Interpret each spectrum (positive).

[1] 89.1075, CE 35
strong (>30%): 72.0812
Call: C4H13N2+; most likely C4H12N2 as [M+H]+. No structure assigned. (p = 0.88). Retention 421 s.
Structure candidates for C4H12N2 [M+H]+, most likely first: 0.08 Putrescine, NCCCCN; 0.04 N-Ethylethylenediamine, CCNCCN; 0.04 1,1-Dimethylethylenediamine, CN(C)CCN; 0.03 3-aminopropyl(methanidyl)azanium, [CH2-][NH2+]CCCN; 0.81 something else
Peak assignments: 72.0812 = C4H10N+ (loss of NH3)

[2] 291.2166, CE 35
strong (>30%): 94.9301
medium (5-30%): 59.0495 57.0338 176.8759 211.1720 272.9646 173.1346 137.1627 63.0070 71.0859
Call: Best ion formula, uncertain: C15H31O5+. This scan alone may not settle the call. Much of the strong signal is not assigned to this ion. Retention 422 s.

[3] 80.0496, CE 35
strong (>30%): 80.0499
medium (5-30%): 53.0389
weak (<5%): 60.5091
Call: Composition C5H6N+; not identified further. This scan alone may not settle the call. (p = 0.98). Retention 423 s.
Peak assignments: 80.0499 = precursor; 53.0389 = C4H5+ (loss of HCN)

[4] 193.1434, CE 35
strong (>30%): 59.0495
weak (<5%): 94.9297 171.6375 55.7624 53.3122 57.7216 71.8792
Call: Composition C9H21O4+; not identified further. (p = 0.96). Retention 423 s.
Peak assignments: 59.0495 = C3H7O+

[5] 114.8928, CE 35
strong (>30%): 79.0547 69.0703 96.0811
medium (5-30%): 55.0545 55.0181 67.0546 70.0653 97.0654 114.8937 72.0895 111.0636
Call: Unknown. The spectrum may be mixed. Retention 423 s.

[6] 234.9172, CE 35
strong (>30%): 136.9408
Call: Reads as inorganic or metal-containing ion. This scan alone may not settle the call. (p = 0.78). Retention 423 s.

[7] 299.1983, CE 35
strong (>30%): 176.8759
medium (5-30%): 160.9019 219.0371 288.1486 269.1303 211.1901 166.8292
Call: Composition C15H32KO3+; not identified further. This ion alone may not settle the call. Much of the strong signal is not assigned to this ion. Retention 424 s.

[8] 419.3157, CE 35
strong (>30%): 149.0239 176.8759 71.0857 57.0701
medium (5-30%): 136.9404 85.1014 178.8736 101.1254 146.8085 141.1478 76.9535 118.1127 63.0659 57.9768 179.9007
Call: C26H43O4+; most likely C26H42O4 as [M+H]+. No structure assigned. Much of the strong signal is not assigned to this ion. Retention 424 s.

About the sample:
Organism: Vibrio cholerae
Instrument: Thermo Fusion Orbitrap
Method: hilic pos
Strain: N16961 background
Material: bacterial cells
Sample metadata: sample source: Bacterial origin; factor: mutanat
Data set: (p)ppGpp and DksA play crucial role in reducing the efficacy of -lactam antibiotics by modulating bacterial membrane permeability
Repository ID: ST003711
